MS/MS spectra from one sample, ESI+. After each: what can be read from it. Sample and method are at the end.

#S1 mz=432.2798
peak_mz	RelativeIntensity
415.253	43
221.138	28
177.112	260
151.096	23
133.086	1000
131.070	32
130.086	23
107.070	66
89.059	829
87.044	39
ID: [M+NH4]+ of C18H38O10, probably Nonaethylene glycol, OCCOCCOCCOCCOCCOCCOCCOCCOCCO. Likely class: Organooxygen compounds. Confidence 0.88. RT = 3.4 min.
Chance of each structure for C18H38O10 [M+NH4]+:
- Nonaethylene glycol, OCCOCCOCCOCCOCCOCCOCCOCCOCCO, p=88%
- not listed, p=12%
Annotated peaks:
- 415.253 C18H39O10+
- 177.112 C8H17O4+ (*CCOCCOCCOCCO)
- 133.086 C6H13O3+ (*CCOCCOCCO)
- 107.070 C4H11O3+ (*OCCOCCO)
- 89.059 C4H9O2+ (*CCOCCO)

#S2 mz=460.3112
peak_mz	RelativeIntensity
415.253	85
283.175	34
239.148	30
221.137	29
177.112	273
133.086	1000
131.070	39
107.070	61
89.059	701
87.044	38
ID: Tentatively PEG-10EO, CCOCCOCCOCCOCCOCCOCCOCCOCCOCCO (C20H42O10, [M+NH4]+). Likely class: Organooxygen compounds. Confidence 0.54. RT = 3.4 min.
Chance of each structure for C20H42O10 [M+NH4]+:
- PEG-10EO, CCOCCOCCOCCOCCOCCOCCOCCOCCOCCO, p=54%
- not listed, p=46%
Annotated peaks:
- 415.253 C18H39O10+
- 177.112 C8H17O4+
- 133.086 C6H13O3+
- 107.070 C4H11O3+
- 89.059 C4H9O2+

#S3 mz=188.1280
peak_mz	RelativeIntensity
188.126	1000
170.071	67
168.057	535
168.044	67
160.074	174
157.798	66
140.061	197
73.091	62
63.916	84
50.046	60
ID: Tentative composition C9H18NO3+. This scan alone may not settle the call. RT = 3.5 min

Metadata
Source given for the study: environmental samples
Mass spectrometer: LTQ Orbitrap Elite
Study design: Coastal water and aerosol were sampled near a polluted river mouth and a reference pier to test whether coastal water pollution transfers to the air in sea spray aerosol. Non-targeted LC-MS/MS profiled dissolved organic matter in water and aerosol extracts from several sites.
Sample metadata: method: LC-MS/MS positive mode, LTQ Orbitrap Elite; latitude and longitude as deposited: 32.87 N, 117.25 W; material: aerosol; setting: coastal air
Title: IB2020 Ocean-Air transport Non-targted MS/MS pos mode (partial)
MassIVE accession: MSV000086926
